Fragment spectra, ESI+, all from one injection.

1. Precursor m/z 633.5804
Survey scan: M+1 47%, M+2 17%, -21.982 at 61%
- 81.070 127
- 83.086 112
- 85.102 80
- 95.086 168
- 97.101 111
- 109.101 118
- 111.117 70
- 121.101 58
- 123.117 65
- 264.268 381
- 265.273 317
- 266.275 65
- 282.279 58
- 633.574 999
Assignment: By mass alone: 123.117 C9H15+, 121.101 C9H13+, 111.117 C8H15+, 109.101 C8H13+, 97.101 C7H13+, 95.086 C7H11+, 85.102 C6H13+, 83.086 C6H11+, 81.070 C6H9+. Elutes at 13.1 min. CE 25.

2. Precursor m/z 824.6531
- 81.070 50 = C6H9+
- 86.097 63 = C5H12N+
- 91.054 44 = C7H7+
- 95.086 69 = C7H11+
- 105.070 35
- 109.101 38
- 119.085 44 = C9H11+
- 133.101 34
- 184.073 999 = C5H15NO4P+
- 203.179 73 = C15H23+
- 397.367 474 = C25H49O3+
- 641.603 149 = C47H77+
- 683.596 901 = C45H79O4+
- 765.593 145
Assignment: Ion C48H91NO7P+, likely [M+H]+ of C48H90NO7P; structure open. (p = 0.77) The spectrum may be mixed. Elutes at 13.1 min. CE 25.

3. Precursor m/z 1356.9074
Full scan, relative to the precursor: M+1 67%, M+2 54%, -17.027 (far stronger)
- 126.055 131 = C6H8NO2+
- 144.065 62 = C6H10NO3+
- 186.075 114 = C8H12NO4+
- 204.086 590 = C8H14NO5+
- 252.268 73
- 264.268 999 = C18H34N+
- 282.278 104
- 366.139 51 = C14H24NO10+
- 614.625 197
- 616.637 47
- 632.632 830
- 794.679 74
- 956.735 139 = C49H102N3O14+
- 1118.788 172 = C55H112N3O19+
Assignment: [M+NH4]+ of C68H126N2O23; a weak lead is CCCCCCCCCCCCCC=CC(O)C(COC1OC(CO)C(OC2OC(CO)C(O)C(OC3OC(CO)C(OC4OC(CO)C(O)C(O)C4O)C(O)C3NC(C)=O)C2O)C(O)C1O)NC(=O)CCCCCCCCCCCCCCCCCCCCCCC or something close to it. (p = 0.52). Elutes at 13.1 min. CE 25.

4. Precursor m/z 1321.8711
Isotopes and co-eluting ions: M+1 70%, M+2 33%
- 126.055 157 = C6H8NO2+
- 138.055 71 = C7H8NO2+
- 186.076 129 = C8H12NO4+
- 204.086 369 = C8H14NO5+
- 252.268 76 = C17H34N+
- 264.268 999 = C18H34N+
- 282.278 111 = C18H36NO+
- 614.622 190
- 616.638 80
- 632.632 349
- 794.684 78
- 956.737 133
- 1118.790 80
- 1321.867 130 = C68H125N2O22+ (precursor)
Assignment: [M+H-H2O]+ of C68H126N2O23; a weak lead is GA1 d18:1/24:0, CCCCCCCCCCCCCC=CC(O)C(COC1OC(CO)C(OC2OC(CO)C(OC3OC(CO)C(O)C(OC4OC(CO)C(O)C(O)C4O)C3NC(C)=O)C(O)C2O)C(O)C1O)NC(=O)CCCCCCCCCCCCCCCCCCCCCCC or something close to it. (p = 0.51). Elutes at 13.1 min. CE 25.

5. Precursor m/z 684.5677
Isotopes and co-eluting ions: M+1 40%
- 81.070 349 = C6H9+
- 85.101 244 = C6H13+
- 91.054 199 = C7H7+
- 95.086 422 = C7H11+
- 97.101 180 = C7H13+
- 109.101 229 = C8H13+
- 119.085 231 = C9H11+
- 133.101 215 = C10H13+
- 203.179 174 = C15H23+
- 359.028 434
- 397.367 794 = C25H49O3+
- 398.370 999
- 429.087 247
- 467.408 184
Assignment: The ion is C42H79KNO3+. This ion alone may not settle the call. (p = 0.91). Elutes at 13.2 min. CE 25.

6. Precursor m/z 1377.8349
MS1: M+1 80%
- 261.028 61 = C10H10KN2O4+
- 279.038 77 = C10H12KN2O5+
- 321.050 27 = C12H14KN2O6+
- 423.079 65
- 492.371 30 = C32H48N2O2+•
- 560.127 25
- 626.158 48
- 644.332 15
- 654.424 81
- 806.380 19
- 1009.464 17 = C45H78KO22+
- 1012.702 60
- 1174.749 61 = C61H108NO20+
- 1377.835 999 = C68H126KN2O23+ (precursor)
Assignment: Ion formula probably C68H126KN2O23+. This ion alone may not settle the call. (p = 0.83). Elutes at 13.2 min. CE 25.

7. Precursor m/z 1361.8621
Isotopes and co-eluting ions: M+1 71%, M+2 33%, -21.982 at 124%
- 388.121 13
- 730.240 7
- 996.729 153 = C54H103NNaO13+
- 1158.782 43
- 1361.861 999 = C68H126N2NaO23+ (precursor)
Assignment: Ion C68H126N2NaO23+, likely [M+Na]+ of C68H126N2O23; structure open. (p = 0.86). Elutes at 13.2 min. CE 25.
Chance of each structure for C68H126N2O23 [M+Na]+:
- iGb4Cer d18:1/24:0, CCCCCCCCCCCCCC=CC(O)C(COC1OC(CO)C(OC2OC(CO)C(O)C(OC3OC(CO)C(O)C(OC4OC(CO)C(O)C(O)C4NC(C)=O)C3O)C2O)C(O)C1O)NC(=O)CCCCCCCCCCCCCCCCCCCCCCC (0.05)
- Gb4Cer d18:1/24:0, CCCCCCCCCCCCCC=CC(O)C(COC1OC(CO)C(OC2OC(CO)C(OC3OC(CO)C(O)C(OC4OC(CO)C(O)C(O)C4NC(C)=O)C3O)C(O)C2O)C(O)C1O)NC(=O)CCCCCCCCCCCCCCCCCCCCCCC (0.05)
- something else (0.90)

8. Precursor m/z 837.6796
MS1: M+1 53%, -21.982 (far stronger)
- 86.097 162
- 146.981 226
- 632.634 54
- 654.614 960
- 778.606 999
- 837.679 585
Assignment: The ion is C47H95N2NaO6P+. Elutes at 13.2 min. CE 25.

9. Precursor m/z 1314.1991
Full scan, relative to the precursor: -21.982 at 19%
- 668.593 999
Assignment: The ion is C84H158N2NaO6+. This ion alone may not settle the call. Much of the strong signal is not assigned to this ion. Elutes at 13.2 min. CE 25.

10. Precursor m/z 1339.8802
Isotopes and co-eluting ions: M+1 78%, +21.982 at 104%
- 126.055 135 = C6H8NO2+
- 138.055 205 = C7H8NO2+
- 168.065 232 = C8H10NO3+
- 186.076 124 = C8H12NO4+
- 204.086 504 = C8H14NO5+
- 252.268 68 = C17H34N+
- 264.268 999 = C18H34N+
- 282.279 115 = C18H36NO+
- 366.139 276 = C14H24NO10+
- 614.621 186
- 632.632 682
- 794.686 77
- 956.737 107
- 1118.791 104 = C60H112NO17+
Assignment: Ion C68H127N2O23+, likely [M+H]+ of C68H126N2O23; structure open. Likely class: Sphingolipids. (p = 0.97). Elutes at 13.2 min. CE 25.
Chance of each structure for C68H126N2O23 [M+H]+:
- Gb4Cer d18:1/24:0, CCCCCCCCCCCCCC=CC(O)C(COC1OC(CO)C(OC2OC(CO)C(OC3OC(CO)C(O)C(OC4OC(CO)C(O)C(O)C4NC(C)=O)C3O)C(O)C2O)C(O)C1O)NC(=O)CCCCCCCCCCCCCCCCCCCCCCC (0.07)
- iGb4Cer d18:1/24:0, CCCCCCCCCCCCCC=CC(O)C(COC1OC(CO)C(OC2OC(CO)C(O)C(OC3OC(CO)C(O)C(OC4OC(CO)C(O)C(O)C4NC(C)=O)C3O)C2O)C(O)C1O)NC(=O)CCCCCCCCCCCCCCCCCCCCCCC (0.05)
- something else (0.88)

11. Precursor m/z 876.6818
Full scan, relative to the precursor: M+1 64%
- 86.097 38
- 184.073 999 = C5H15NO4P+
- 876.681 67 = C52H95NO7P+ (precursor)
Assignment: Likely the lipid PC O-44:6 (C52H94NO7P, [M+H]+). (p = 0.88). Elutes at 13.2 min. CE 25.

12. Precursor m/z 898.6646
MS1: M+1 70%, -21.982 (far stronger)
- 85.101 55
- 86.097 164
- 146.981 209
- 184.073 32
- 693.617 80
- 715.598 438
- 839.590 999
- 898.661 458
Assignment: Ion formula probably C52H94NNaO7P+. Elutes at 13.2 min. CE 25.

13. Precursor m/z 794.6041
- 146.981 78 = C2H5NaO4P+
- 184.073 351
- 252.268 89 = C17H34N+
- 253.271 39
- 264.268 999 = C18H34N+
- 265.271 481
- 266.275 135
- 282.279 75 = C18H36NO+
- 361.272 94 = C21H38NaO3+
- 434.338 40
- 614.616 127
- 616.632 58
- 632.627 78
- 735.527 110
Assignment: Likely the lipid PC O-36:2 (C44H86NO7P, [M+Na]+). This ion alone may not settle the call. (p = 0.88) The spectrum may be mixed. Elutes at 13.2 min. CE 25.

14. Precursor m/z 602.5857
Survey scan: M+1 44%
- 250.252 108 = C17H32N+
- 262.252 999 = C18H32N+
- 264.268 41 = C18H34N+
- 280.263 156 = C18H34NO+
- 340.357 30
- 584.575 37
- 602.586 104 = C40H76NO2+ (precursor)
Assignment: A weak lead: Cer 40:2;O2, C40H77NO3, [M+H-H2O]+. (p = 0.67). Elutes at 13.2 min. CE 25.

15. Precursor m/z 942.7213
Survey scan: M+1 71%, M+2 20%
- 250.252 101 = C17H32N+
- 252.268 100 = C17H34N+
- 264.268 999 = C18H34N+
- 278.284 30
- 282.279 96 = C18H36NO+
- 354.372 27
- 588.606 35
- 600.607 145 = C41H78NO+
- 602.622 84 = C41H80NO+
- 618.617 176 = C41H80NO2+
- 942.721 283 = C53H100NO12+ (precursor)
Assignment: Likely the lipid Hex2Cer 41:1;O2 (C53H101NO13, [M+H-H2O]+). (p = 0.72). Elutes at 13.2 min. CE 25.

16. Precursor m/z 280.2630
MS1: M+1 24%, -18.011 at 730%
- 81.070 23 = C6H9+
- 83.086 10 = C6H11+
- 95.086 19 = C7H11+
- 97.101 9 = C7H13+
- 109.101 14 = C8H13+
- 121.101 13 = C9H13+
- 149.023 18
- 150.027 14
- 245.226 9 = C18H29+ (H2O + NH3 lost)
- 250.252 28 = C17H32N+ (CH2O lost)
- 262.223 11
- 262.252 40 = C18H32N+ (H2O lost)
- 263.235 12
- 280.263 999 = C18H34NO+ (precursor)
Assignment: A weak lead: SPB 18:2;O2, C18H35NO2, [M+H-H2O]+. (p = 0.57). Elutes at 13.2 min. CE 25.

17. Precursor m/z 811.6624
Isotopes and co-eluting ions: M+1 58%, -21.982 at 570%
- 86.097 177 = C5H12N+
- 146.981 270 = C2H5NaO4P+
- 184.073 72
- 262.252 25
- 264.268 100 = C18H34N+
- 265.271 57
- 606.620 67 = C40H80NO2+
- 628.599 817 = C40H79NNaO2+
- 631.620 31
- 752.591 999 = C42H84NNaO6P+ (C3H9N lost)
- 793.673 24
- 811.665 536 = C45H93N2NaO6P+ (precursor)
Assignment: Likely the lipid SM 40:0;O2 (C45H93N2O6P, [M+Na]+). (p = 0.75). Elutes at 13.2 min. CE 25.

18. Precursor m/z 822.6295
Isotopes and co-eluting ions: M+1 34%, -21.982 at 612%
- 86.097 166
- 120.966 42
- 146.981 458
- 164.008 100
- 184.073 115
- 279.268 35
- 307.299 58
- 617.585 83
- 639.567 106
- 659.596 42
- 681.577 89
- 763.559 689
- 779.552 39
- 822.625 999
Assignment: Losses from the precursor: C3H9N to 763.559. By mass alone: 86.097 C5H12N+. Elutes at 13.2 min. CE 25.

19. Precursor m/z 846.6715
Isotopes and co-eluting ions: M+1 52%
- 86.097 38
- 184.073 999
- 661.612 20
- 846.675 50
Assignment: Ion formula probably C49H94NNaO6P+. This ion alone may not settle the call. (p = 0.88). Elutes at 13.2 min. CE 25.

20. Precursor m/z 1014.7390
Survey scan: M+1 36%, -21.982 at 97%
- 365.106 5 = C12H22NaO11+
- 852.706 5
- 1014.739 999 = C54H105NNaO14+ (precursor)
Assignment: Ion C54H105NNaO14+, likely [M+Na]+ of C54H105NO14; structure open. Likely class: Sphingolipids. This ion alone may not settle the call. (p = 0.79). Elutes at 13.3 min. CE 25.

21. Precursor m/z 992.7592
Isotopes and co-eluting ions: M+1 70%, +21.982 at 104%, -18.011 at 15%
- 264.268 115 = C18H34N+
- 265.252 36
- 282.279 209 = C18H36NO+
- 300.289 191 = C18H38NO2+
- 318.300 92 = C18H40NO3+
- 368.388 58 = C24H50NO+
- 632.633 108 = C42H82NO2+
- 650.643 999 = C42H84NO3+
- 668.654 570 = C42H86NO4+
Assignment: Ion C54H106NO14+, likely [M+H]+ of C54H105NO14; structure open. Likely class: Sphingolipids. (p = 0.85). Elutes at 13.3 min. CE 25.

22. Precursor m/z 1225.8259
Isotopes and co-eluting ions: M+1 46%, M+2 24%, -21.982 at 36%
- 86.097 6 = C5H12N+
- 184.073 5 = C10H11NNaO+
- 568.185 7
- 642.581 8
- 643.585 9
- 820.652 7 = C45H90NO11+
- 1022.745 63
- 1225.824 999 = C64H118N2NaO18+ (precursor)
Assignment: [M+Na]+ of C64H118N2O18; a weak lead is CCCCCCCCC=CCCCCCCCCCCCCCCCC(=O)NC(COC1OC(CO)C(OC2OC(CO)C(O)C(OC3OC(CO)C(O)C(O)C3NC(C)=O)C2O)C(O)C1O)C(O)C=CCCCCCCCCCCCCC or something close to it. (p = 0.51). Elutes at 13.3 min. CE 25.

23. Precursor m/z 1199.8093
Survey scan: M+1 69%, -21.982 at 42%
- 568.185 7
- 996.730 59 = C54H103NNaO13+
- 1199.808 999 = C62H116N2NaO18+ (precursor)
Assignment: [M+Na]+ of C62H116N2O18; a weak lead is CCCCCCCCCCCCCC=CC(O)C(COC1OC(CO)C(OC2OC(CO)C(O)C(OC3OC(CO)C(O)C(O)C3NC(C)=O)C2O)C(O)C1O)NC(=O)CCCCCCCCCCCCCCCCCCCCCCC or something close to it. (p = 0.51). Elutes at 13.3 min. CE 25.

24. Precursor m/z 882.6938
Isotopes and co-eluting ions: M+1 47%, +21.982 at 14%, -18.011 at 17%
- 86.097 46 = C5H12N+
- 184.073 999 = C5H15NO4P+
- 207.998 22
- 641.602 31
- 765.596 40 = C49H82O4P+
- 824.667 45
- 882.697 71 = C51H97NO8P+ (precursor)
Assignment: Ion formula probably C51H97NO8P+. Likely class: Glycerophospholipids. (p = 0.84). Elutes at 13.3 min. CE 25.

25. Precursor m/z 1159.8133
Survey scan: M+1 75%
- 126.055 124 = C6H8NO2+
- 138.055 106 = C7H8NO2+
- 144.065 100 = C6H10NO3+
- 186.076 287 = C8H12NO4+
- 204.086 535 = C8H14NO5+
- 252.268 74 = C17H34N+
- 264.268 999 = C18H34N+
- 282.279 123 = C18H36NO+
- 614.622 133
- 616.638 56
- 632.632 427
- 794.684 62
- 956.738 57 = C54H102NO12+
- 997.732 67
Assignment: Ion formula probably C62H115N2O17+. (p = 0.66). Elutes at 13.3 min. CE 25.

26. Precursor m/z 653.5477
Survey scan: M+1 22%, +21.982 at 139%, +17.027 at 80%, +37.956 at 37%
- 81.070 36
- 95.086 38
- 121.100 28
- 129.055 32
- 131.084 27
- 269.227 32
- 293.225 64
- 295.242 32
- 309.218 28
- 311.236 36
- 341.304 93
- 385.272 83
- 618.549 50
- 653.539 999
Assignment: By mass alone: 129.055 C6H9O3+, 95.086 C7H11+, 81.070 C6H9+. Elutes at 13.3 min. CE 25.

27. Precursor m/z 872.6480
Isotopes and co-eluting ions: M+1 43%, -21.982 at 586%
- 81.070 41 = C6H9+
- 83.086 28
- 86.097 251 = C5H12N+
- 95.086 53 = C7H11+
- 97.101 31
- 146.981 509 = C2H5NaO4P+
- 184.073 220
- 363.361 100 = C25H47O+
- 667.606 39
- 687.627 251
- 689.583 386
- 731.587 30
- 813.575 999 = C47H83NaO7P+ (C3H9N lost)
- 872.650 644 = C50H92NNaO7P+ (precursor)
Assignment: Ion C50H92NNaO7P+, likely [M+Na]+ of C50H92NO7P; structure open. Likely class: Glycerophospholipids. (p = 0.93). Elutes at 13.3 min. CE 25.

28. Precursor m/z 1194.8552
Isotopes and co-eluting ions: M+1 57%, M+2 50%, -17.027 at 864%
- 126.055 91 = C6H8NO2+
- 138.055 61 = C7H8NO2+
- 144.066 101 = C6H10NO3+
- 184.074 67
- 186.076 352 = C8H12NO4+
- 204.086 999 = C8H14NO5+
- 252.269 66 = C17H34N+
- 264.268 974 = C18H34N+
- 282.279 119 = C18H36NO+
- 366.139 96 = C14H24NO10+
- 614.622 156
- 632.632 717
- 956.733 134
- 1159.812 156
Assignment: [M+NH4]+ of C62H116N2O18; a weak lead is CCCCCCCCCCCCCC=CC(O)C(COC1OC(CO)C(OC2OC(CO)C(O)C(OC3OC(CO)C(O)C(O)C3NC(C)=O)C2O)C(O)C1O)NC(=O)CCCCCCCCCCCCCCCCCCCCCCC or something close to it. (p = 0.51). Elutes at 13.3 min. CE 25.
Chance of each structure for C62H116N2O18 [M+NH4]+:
- CCCCCCCCCCCCCC=CC(O)C(COC1OC(CO)C(OC2OC(CO)C(O)C(OC3OC(CO)C(O)C(O)C3NC(C)=O)C2O)C(O)C1O)NC(=O)CCCCCCCCCCCCCCCCCCCCCCC (0.15)
- GA2 d18:1/24:0, CCCCCCCCCCCCCC=CC(O)C(COC1OC(CO)C(OC2OC(CO)C(OC3OC(CO)C(O)C(O)C3NC(C)=O)C(O)C2O)C(O)C1O)NC(=O)CCCCCCCCCCCCCCCCCCCCCCC (0.06)
- something else (0.79)

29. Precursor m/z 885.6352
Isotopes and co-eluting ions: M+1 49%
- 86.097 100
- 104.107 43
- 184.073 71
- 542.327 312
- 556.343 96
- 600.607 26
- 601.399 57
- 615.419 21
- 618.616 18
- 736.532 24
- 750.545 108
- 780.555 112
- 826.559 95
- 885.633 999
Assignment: By mass alone: 104.107 C5H14NO+, 86.097 C5H12N+. Elutes at 13.3 min. CE 25.

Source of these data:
Sample origin: Homo sapiens
Mass spectrometer: ABI Sciex 6600 TripleTOF
Genotype: wild type
Material: Cultured cells
Strain: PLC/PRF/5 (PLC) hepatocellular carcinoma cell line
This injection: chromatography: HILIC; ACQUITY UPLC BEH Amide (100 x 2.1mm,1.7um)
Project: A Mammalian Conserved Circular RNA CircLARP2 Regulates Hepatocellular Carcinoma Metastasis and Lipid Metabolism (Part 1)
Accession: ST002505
